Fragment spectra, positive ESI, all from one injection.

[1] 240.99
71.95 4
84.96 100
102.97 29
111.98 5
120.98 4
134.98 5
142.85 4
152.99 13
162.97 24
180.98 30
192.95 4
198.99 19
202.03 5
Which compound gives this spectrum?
Reads as inorganic or metal-containing ion. Retention time: 0.6 min.

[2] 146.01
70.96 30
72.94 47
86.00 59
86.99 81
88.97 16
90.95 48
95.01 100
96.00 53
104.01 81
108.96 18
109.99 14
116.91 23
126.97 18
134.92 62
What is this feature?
Reads as inorganic or metal-containing ion. A better scan would help confirm this. Retention time: 0.7 min.

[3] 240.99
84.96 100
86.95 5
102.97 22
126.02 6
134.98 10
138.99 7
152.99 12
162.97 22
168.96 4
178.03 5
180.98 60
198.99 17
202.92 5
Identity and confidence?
Reads as inorganic or metal-containing ion. Retention time: 0.6 min.

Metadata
Instrument: Maxis II HD Bruker q-TOF
Run type: standard
Title: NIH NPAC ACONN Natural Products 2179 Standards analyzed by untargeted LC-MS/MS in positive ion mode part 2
